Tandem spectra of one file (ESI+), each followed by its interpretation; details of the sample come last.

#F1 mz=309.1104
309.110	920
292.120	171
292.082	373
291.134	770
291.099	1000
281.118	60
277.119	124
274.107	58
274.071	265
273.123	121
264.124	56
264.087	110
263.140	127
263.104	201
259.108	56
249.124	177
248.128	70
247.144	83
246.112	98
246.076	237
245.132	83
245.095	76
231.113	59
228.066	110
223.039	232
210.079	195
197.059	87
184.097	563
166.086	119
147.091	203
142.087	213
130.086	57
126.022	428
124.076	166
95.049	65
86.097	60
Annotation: Reads as metal adduct ion. RT 2.4 min.

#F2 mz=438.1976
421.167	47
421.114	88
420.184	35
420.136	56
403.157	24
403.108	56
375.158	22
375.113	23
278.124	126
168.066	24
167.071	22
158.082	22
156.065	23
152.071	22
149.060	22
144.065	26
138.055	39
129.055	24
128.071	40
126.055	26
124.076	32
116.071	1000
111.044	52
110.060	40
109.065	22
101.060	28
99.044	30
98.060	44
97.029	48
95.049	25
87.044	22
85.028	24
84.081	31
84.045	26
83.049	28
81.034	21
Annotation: Formula candidates: C18H32NO11+ (score 0.87, explains 76%). If C18H32NO11+: fragments: 278.124 C11H20NO7+, 116.071 C5H10NO2+, 111.044 C6H7O2+, 110.060 C6H8NO+, 98.060 C5H8NO+, 97.029 C5H5O2+. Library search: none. RT 2.5 min.

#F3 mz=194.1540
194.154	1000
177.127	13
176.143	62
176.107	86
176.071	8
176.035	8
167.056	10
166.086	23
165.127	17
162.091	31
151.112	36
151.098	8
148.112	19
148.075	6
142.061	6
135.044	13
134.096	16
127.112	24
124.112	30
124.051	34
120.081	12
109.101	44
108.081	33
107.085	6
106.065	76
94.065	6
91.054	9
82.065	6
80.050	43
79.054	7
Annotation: Likely formula C12H19NO ([M+H]+, ion C12H20NO+). RT 2.5 min.
Peak formulas, by exact mass: 79.054: C6H7+ loss of C6H13NO; 80.050: C5H6N+ loss of C7H14O; 82.065: C5H8N+ loss of C7H12O; 91.054: C7H7+ loss of C5H13NO; 94.065: C6H8N+ loss of C6H12O; 106.065: C7H8N+ loss of C5H12O; 107.085: C8H11+ loss of C4H9NO; 108.081: C7H10N+ loss of C5H10O; 109.101: C8H13+ loss of C4H7NO; 120.081: C8H10N+ loss of C4H10O; 124.112: C8H14N+ loss of C4H6O; 127.112: C8H15O+ loss of C4H5N; 134.096: C9H12N+ loss of C3H8O; 148.112: C10H14N+ loss of C2H6O; 151.112: C10H15O+ loss of C2H5N; 165.127: C11H17O+ loss of CH3N; 176.143: C12H18N+ loss of H2O; 177.127: C12H17O+ loss of NH3; 194.154: precursor

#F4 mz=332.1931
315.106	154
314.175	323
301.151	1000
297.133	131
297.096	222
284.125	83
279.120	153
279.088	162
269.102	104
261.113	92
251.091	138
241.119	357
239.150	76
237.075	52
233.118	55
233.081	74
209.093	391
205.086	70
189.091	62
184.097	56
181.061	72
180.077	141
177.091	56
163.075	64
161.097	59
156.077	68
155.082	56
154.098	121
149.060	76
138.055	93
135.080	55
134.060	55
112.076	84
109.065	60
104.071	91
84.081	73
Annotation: Losses from the precursor: CH5N to 301.151. By mass alone: 156.077 C6H10N3O2+, 155.082 C7H11N2O2+, 154.098 C7H12N3O+, 138.055 C7H8NO2+, 135.080 C9H11O+, 112.076 C6H10NO+, 109.065 C7H9O+, 104.071 C4H10NO2+, 84.081 C5H10N+. No formula scored well. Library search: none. RT 2.5 min.

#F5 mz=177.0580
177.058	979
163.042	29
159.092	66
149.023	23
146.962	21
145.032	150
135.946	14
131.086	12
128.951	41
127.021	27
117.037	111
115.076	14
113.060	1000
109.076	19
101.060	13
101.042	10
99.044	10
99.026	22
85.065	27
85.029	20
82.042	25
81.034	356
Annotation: Tentative composition C7H13O3S+. This ion alone may not settle the call. RT 2.5 min.
Peak formulas, by exact mass: 81.034: C5H5O+ loss of C2H8O2S; 113.060: C6H9O2+ loss of CH4OS; 117.037: C5H9OS+ loss of C2H4O2; 145.032: C6H9O2S+ loss of CH4O; 177.058: precursor

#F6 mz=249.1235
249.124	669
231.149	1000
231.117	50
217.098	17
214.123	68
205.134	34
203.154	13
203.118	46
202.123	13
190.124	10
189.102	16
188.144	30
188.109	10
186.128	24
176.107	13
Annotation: Tentative composition C13H17N2O3+. This ion alone may not settle the call. Some main peaks are unassigned, so the spectrum may be mixed. RT 2.5 min.

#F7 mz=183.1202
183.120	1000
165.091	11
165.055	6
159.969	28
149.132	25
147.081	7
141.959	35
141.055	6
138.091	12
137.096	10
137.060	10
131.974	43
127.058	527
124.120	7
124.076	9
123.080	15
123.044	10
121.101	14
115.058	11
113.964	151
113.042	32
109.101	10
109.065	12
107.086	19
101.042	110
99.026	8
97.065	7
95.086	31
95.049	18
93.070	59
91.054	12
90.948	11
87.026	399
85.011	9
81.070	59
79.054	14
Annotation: Tentative composition C11H19S+. RT 2.5 min.
Peak formulas, by exact mass: 81.070: C6H9+ loss of C5H10S; 87.026: C4H7S+ loss of C7H12; 93.070: C7H9+ loss of C4H10S; 95.086: C7H11+ loss of C4H8S; 101.042: C5H9S+ loss of C6H10; 113.042: C6H9S+ loss of C5H10; 127.058: C7H11S+ loss of C4H8; 149.132: C11H17+ loss of H2S; 183.120: precursor

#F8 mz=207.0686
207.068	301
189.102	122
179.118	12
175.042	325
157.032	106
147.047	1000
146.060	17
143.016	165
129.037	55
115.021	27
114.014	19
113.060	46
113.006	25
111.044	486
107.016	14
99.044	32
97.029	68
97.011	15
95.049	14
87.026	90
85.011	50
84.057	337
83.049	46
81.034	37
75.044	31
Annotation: Likely formula C8H14O4S ([M+H]+, ion C8H15O4S+). RT 2.6 min.
Peak formulas, by exact mass: 83.049: C5H7O+ loss of C3H8O3S; 85.011: C4H5S+ loss of C4H10O4; 87.026: C4H7S+ loss of C4H8O4; 97.029: C5H5O2+ loss of C3H10O2S; 111.044: C6H7O2+ loss of C2H8O2S; 113.060: C6H9O2+ loss of C2H6O2S; 129.037: C6H9OS+ loss of C2H6O3; 143.016: C6H7O2S+ loss of C2H8O2; 147.047: C6H11O2S+ loss of C2H4O2; 157.032: C7H9O2S+ loss of CH6O2; 175.042: C7H11O3S+ loss of CH4O; 207.068: precursor

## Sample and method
Acquired on: Q Exactive
Material: DOM standard
Run type: standard
Title: Moorea2021 Diel PearlJam Recharge
MassIVE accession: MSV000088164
